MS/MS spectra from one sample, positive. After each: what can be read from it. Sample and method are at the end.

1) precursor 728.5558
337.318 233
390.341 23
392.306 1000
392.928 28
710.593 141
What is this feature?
Likely the lipid PE 36:1 (C41H80NO8P, [M+H-H2O]+). This scan alone may not settle the call. It comes off at 22.1 min.

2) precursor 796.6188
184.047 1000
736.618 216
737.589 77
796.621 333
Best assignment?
Tentative composition C46H87NO7P+. This scan alone may not settle the call. Some main peaks are unassigned, so the spectrum may be mixed. It comes off at 21.9 min.

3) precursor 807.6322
146.982 120 <C2H5NaO4P+>
584.576 25
602.586 24
624.568 1000
625.572 110
748.561 381 <C42H80NNaO6P+ loss of C3H9N>
749.566 47
807.634 35 <precursor>
What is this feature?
Tentatively the lipid SM 40:2;O2 (C45H89N2O6P, [M+Na]+). It comes off at 22.3 min.

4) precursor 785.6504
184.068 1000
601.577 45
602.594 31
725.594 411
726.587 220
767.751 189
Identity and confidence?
Tentative composition C45H90N2O6P+. It comes off at 22.0 min.

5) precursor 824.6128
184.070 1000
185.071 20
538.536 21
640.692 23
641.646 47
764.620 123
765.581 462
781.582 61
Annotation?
Tentative composition C47H87NO8P+. It comes off at 21.6 min.

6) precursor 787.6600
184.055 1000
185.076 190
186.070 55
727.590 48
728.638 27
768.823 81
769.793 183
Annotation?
Tentative composition C45H90N2O6P+. What was isolated is the M+2 isotope of that ion. It comes off at 22.0 min.

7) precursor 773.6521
184.042 1000
631.651 43 <C42H83N2O+ loss of C2H7O5P>
632.608 179 <C38H83NO3P+ loss of C6H7NO3>
755.645 195
773.653 58 <precursor>
What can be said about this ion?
Likely the lipid PE-Cer 42:1;O2 (C44H89N2O6P, [M+H]+). This scan alone may not settle the call. It comes off at 22.5 min.

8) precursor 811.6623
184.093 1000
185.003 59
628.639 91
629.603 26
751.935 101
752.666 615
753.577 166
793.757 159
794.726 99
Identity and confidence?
Tentative composition C47H92N2O6P+. This scan alone may not settle the call. It comes off at 22.2 min.

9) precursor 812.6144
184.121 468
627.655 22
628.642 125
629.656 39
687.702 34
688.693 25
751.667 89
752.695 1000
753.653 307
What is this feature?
Tentative composition C46H87NO8P+. Some main peaks are unassigned, so the spectrum may be mixed. It comes off at 22.0 min.

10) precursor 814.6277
184.088 1000
185.060 214 <C12H9O2+>
186.077 89
630.707 22
753.774 44
754.661 199
755.724 28
795.794 263
796.790 34
Annotation?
Tentatively the lipid PC 38:2 (C46H88NO8P, [M+H]+). This scan alone may not settle the call. It comes off at 22.2 min.

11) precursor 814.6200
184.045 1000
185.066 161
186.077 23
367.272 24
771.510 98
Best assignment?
Tentative composition C46H87NO8P+. What was isolated is the M+2 isotope of that ion. It comes off at 21.6 min.

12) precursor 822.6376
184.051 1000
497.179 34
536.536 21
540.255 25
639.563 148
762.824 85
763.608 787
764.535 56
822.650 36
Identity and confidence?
Likely formula C48H88NO7P ([M+H]+, ion C48H89NO7P+). This scan alone may not settle the call. It comes off at 21.7 min.

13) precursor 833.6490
146.982 103 <C2H5NaO4P+>
610.592 28
650.584 1000
774.576 257 <C44H82NNaO6P+ loss of C3H9N>
833.651 22 <precursor>
Annotation?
Likely the lipid SM 42:3;O2 (C47H91N2O6P, [M+Na]+). It comes off at 22.4 min.

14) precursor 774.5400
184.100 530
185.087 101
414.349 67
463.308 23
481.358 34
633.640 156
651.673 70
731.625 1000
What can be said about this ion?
Tentative composition C43H78NNaO7P+. This scan alone may not settle the call. Some main peaks are unassigned, so the spectrum may be mixed. It comes off at 22.0 min.

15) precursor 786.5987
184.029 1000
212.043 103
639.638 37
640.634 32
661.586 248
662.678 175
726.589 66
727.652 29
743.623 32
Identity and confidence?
The ion is C44H85NO8P+. This scan alone may not settle the call. It comes off at 21.8 min.

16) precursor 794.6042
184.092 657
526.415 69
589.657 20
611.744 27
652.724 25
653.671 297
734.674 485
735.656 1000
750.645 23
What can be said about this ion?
Tentative composition C46H85NO7P+. Some main peaks are unassigned, so the spectrum may be mixed. It comes off at 21.7 min.

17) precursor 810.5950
125.000 21
146.982 1000 <C2H5NaO4P+>
184.073 732
265.252 24
467.253 53 <C23H41NaO6P+>
605.550 426 <C39H73O4+>
606.554 140
627.531 680
628.536 220
751.523 222 <C41H77NaO8P+ loss of C3H9N>
752.529 77
810.599 90 <precursor>
What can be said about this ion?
The ion is C44H86NNaO8P+. This scan alone may not settle the call. It comes off at 22.0 min.

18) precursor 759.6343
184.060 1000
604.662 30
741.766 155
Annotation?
Tentative composition C43H88N2O6P+. This scan alone may not settle the call. It comes off at 22.3 min.

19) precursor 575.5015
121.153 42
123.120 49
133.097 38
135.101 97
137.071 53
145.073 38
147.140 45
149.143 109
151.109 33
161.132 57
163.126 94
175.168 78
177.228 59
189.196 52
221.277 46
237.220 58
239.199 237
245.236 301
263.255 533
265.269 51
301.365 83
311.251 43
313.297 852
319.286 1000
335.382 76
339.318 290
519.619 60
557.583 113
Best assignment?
Tentative composition C37H67O4+. It comes off at 22.5 min.

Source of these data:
Source: Homo sapiens
Acquired on: LTQ Velos ETD
Method: LC-MS/MS lipidomics, positive mode
Material: blood plasma
Data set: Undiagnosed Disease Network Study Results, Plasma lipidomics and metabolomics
